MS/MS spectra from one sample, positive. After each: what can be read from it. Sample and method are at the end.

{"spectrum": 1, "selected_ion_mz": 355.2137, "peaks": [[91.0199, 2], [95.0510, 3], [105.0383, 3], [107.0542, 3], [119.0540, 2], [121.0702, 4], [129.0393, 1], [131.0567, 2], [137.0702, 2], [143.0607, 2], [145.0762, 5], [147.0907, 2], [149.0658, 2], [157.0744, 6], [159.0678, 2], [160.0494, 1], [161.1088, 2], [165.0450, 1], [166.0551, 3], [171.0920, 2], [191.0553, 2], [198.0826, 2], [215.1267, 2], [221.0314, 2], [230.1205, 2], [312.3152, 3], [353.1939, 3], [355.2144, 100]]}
Low-mass fragments fit 143.0607 C9H7N2+. No confident formula. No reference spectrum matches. RT 363 s.

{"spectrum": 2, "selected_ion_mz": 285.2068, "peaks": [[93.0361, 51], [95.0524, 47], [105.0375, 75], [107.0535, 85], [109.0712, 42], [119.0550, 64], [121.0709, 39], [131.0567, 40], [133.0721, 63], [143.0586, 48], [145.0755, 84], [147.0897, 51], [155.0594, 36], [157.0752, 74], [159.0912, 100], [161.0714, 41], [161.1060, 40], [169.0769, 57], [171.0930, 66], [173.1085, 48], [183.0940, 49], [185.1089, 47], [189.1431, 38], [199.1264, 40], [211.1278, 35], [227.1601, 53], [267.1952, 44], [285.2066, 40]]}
Mass differences fit H2O to 267.1952. No confident formula. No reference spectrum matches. RT 369 s.

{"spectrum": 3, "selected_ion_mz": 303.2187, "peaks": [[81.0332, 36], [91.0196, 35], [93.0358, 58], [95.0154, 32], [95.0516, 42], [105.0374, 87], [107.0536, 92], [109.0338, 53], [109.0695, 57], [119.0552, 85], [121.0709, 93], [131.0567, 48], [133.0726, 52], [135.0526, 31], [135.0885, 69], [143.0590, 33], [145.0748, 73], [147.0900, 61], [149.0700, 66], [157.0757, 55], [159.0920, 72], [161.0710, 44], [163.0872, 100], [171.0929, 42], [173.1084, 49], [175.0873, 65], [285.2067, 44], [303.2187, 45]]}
Mass differences fit H2O to 285.2067. Low-mass fragments fit 157.0757 C10H9N2+, 81.0332 C5H5O+. No confident formula. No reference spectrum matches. RT 370 s.

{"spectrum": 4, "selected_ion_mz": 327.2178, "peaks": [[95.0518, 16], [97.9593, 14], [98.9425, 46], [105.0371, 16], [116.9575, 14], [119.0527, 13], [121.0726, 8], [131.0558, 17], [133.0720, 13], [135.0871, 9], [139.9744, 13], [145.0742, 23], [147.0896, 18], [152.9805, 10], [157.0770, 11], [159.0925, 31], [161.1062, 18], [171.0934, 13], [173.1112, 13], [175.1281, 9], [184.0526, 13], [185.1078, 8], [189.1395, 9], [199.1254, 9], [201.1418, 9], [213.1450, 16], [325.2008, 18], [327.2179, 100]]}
No confident formula. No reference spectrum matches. RT 371 s.

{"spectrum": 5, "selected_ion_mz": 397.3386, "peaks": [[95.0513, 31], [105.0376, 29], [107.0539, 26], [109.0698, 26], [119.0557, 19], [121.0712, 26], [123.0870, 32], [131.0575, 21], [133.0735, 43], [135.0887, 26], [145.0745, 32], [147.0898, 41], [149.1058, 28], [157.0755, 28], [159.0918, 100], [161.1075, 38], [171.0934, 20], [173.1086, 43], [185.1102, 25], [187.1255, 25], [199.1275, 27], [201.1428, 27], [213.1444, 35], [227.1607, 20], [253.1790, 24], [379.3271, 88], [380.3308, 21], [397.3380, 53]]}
Mass differences fit H2O to 379.3271. Low-mass fragments fit 161.1075 C10H13N2+, 157.0755 C10H9N2+. No confident formula. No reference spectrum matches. RT 372 s.

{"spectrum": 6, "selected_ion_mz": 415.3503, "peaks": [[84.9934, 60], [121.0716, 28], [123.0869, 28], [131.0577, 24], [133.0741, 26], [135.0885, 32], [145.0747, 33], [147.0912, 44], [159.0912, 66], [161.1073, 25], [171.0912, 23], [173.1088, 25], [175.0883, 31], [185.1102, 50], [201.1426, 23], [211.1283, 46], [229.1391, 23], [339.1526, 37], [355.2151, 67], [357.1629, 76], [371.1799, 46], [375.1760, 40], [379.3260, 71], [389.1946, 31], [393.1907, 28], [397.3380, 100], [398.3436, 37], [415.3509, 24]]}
Mass differences fit H2O to 397.3380. Low-mass fragments fit 161.1073 C10H13N2+. No confident formula. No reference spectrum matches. RT 374 s.

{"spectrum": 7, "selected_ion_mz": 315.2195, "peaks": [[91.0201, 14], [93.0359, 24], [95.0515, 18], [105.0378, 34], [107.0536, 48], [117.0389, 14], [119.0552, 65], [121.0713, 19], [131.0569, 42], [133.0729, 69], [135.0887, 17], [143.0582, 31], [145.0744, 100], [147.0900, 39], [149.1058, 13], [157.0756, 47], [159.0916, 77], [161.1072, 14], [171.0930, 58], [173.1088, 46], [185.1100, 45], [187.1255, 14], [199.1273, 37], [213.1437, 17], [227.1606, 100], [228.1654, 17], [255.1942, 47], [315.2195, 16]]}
Low-mass fragments fit 161.1072 C10H13N2+. No confident formula. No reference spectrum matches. RT 374 s.

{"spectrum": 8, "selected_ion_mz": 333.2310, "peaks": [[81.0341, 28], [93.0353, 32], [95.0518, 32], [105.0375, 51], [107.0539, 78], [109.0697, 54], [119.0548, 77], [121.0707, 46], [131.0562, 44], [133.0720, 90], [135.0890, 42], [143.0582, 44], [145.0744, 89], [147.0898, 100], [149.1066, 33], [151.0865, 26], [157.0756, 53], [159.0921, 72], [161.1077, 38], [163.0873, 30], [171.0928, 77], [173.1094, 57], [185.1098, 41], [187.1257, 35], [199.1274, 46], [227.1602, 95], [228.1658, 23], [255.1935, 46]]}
Low-mass fragments fit 161.1077 C10H13N2+, 157.0756 C10H9N2+. No confident formula. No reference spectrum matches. RT 378 s.

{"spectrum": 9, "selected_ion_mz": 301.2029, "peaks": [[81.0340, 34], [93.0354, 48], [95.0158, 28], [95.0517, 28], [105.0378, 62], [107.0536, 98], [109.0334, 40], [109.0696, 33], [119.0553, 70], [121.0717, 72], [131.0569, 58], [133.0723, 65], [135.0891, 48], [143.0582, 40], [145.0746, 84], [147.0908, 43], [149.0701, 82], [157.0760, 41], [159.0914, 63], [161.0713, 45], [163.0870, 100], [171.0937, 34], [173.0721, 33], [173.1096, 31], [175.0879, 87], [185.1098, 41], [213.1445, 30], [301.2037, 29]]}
Low-mass fragments fit 157.0760 C10H9N2+, 81.0340 C5H5O+. No confident formula. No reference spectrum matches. RT 384 s.

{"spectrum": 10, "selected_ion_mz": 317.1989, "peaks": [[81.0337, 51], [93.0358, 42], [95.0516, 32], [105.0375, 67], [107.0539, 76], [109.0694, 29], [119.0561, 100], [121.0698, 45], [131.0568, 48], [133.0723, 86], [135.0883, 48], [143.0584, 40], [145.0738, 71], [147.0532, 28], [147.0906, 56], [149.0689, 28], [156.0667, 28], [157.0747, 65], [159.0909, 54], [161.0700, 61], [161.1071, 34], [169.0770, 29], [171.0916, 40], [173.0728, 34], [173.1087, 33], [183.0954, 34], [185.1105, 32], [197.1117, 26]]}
Low-mass fragments fit 161.1071 C10H13N2+, 81.0337 C5H5O+. No confident formula. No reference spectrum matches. RT 387 s.

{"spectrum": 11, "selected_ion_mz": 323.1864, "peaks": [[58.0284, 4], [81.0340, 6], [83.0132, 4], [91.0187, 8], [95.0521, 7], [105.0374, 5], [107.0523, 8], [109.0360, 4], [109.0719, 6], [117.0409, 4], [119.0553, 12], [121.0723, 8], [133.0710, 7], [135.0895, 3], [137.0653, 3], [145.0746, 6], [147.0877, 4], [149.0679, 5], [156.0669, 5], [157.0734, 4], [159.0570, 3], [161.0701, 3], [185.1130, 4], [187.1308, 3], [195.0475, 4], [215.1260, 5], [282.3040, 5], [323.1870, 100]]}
Low-mass fragments fit 83.0132 C4H3O2+, 81.0340 C5H5O+, 58.0284 C2H4NO+. No confident formula. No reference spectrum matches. RT 387 s.

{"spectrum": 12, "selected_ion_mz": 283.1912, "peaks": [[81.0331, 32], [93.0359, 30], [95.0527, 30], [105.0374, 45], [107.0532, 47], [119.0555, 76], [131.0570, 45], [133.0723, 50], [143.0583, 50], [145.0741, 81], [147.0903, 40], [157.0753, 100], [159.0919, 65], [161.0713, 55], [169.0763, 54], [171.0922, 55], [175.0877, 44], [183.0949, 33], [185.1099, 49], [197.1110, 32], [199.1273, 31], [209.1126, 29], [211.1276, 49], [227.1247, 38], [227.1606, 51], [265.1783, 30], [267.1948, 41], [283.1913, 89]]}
Low-mass fragments fit 81.0331 C5H5O+. No confident formula. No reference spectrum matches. RT 388 s.

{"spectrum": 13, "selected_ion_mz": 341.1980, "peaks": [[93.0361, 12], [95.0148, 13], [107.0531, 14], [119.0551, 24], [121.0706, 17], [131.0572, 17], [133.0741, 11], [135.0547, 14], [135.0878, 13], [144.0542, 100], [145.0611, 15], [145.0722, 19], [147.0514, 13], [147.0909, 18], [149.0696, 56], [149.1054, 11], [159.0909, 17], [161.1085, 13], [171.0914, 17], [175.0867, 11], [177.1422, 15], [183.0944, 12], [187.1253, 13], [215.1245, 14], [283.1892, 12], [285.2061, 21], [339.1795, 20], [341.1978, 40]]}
No confident formula. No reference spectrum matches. RT 389 s.

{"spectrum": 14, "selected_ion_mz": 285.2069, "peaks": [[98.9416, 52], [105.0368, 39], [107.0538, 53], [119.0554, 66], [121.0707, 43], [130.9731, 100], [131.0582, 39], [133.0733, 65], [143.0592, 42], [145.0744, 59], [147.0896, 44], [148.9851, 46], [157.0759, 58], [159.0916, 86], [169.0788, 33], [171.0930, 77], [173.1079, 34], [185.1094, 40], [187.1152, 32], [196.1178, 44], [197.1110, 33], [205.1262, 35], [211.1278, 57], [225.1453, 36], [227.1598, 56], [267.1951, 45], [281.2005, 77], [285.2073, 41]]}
Mass differences fit H2O to 267.1951. Low-mass fragments fit 157.0759 C10H9N2+. No confident formula. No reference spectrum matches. RT 390 s.

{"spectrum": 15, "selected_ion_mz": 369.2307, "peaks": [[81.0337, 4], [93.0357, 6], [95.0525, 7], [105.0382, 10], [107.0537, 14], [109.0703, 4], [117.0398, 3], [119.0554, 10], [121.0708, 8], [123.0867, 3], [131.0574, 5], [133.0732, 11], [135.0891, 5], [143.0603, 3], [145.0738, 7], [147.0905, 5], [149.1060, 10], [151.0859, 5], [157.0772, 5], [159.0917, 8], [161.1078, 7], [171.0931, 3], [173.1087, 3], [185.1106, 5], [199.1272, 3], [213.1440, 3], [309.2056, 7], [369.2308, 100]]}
Low-mass fragments fit 161.1078 C10H13N2+, 143.0603 C9H7N2+, 81.0337 C5H5O+. No confident formula. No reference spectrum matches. RT 395 s.

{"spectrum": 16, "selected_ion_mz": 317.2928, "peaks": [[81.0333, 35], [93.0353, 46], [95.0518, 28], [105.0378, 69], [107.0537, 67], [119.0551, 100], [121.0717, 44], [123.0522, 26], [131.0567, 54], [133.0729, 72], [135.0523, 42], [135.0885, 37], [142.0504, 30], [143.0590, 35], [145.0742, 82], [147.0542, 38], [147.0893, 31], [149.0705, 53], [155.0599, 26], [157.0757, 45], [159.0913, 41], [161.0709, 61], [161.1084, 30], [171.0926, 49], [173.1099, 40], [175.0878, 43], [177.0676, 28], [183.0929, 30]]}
Low-mass fragments fit 81.0333 C5H5O+. No confident formula. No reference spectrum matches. RT 398 s.

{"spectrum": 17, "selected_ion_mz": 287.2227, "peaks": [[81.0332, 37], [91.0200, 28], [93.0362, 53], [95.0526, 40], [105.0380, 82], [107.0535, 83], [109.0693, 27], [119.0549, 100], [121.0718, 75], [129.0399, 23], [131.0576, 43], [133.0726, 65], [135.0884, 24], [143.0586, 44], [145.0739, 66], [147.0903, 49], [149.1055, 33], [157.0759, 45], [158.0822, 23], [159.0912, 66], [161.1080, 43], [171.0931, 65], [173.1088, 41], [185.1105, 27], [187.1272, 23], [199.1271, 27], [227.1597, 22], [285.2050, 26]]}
Low-mass fragments fit 157.0759 C10H9N2+, 81.0332 C5H5O+. No confident formula. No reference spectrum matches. RT 399 s.

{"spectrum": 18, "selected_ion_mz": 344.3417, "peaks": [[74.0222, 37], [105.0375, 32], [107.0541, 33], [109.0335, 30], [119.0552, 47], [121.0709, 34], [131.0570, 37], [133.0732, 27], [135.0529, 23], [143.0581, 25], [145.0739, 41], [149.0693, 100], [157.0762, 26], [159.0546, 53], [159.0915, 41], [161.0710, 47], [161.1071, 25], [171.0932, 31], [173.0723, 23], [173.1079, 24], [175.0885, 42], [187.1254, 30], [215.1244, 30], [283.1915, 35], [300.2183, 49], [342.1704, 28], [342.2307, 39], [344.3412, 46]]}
No confident formula. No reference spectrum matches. RT 405 s.

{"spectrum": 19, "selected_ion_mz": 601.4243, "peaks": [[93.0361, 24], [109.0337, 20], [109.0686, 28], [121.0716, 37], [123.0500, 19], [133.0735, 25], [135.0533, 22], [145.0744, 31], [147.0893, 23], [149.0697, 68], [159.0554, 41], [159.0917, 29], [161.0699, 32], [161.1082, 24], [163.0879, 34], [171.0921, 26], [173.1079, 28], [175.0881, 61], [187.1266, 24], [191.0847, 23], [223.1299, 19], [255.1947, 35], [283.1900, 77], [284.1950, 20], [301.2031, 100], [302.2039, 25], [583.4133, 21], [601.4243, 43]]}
Mass differences fit H2O to 583.4133. No confident formula. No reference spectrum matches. RT 410 s.

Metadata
Organism: Sarcophyton trocheliophorum
MS platform: maXis
Study design: Crude extracts of Sarcophyton soft corals collected around Palau were profiled by LC-MS/MS to explore cembranoid diterpene chemistry. Samples cover two species and genetic clades from several reef sites, alongside reference cembranoid standards and blanks.
Setting: Turtle Cove
Extract: dichloromethane-methanol (1:1)
Latitude and longitude as deposited: 7.08 N, 134.26 E
Material: soft coral crude extract
Method: C18 reverse phase, ESI positive, maXis
Dataset: Sarcophyton coral samples from Palau
Repository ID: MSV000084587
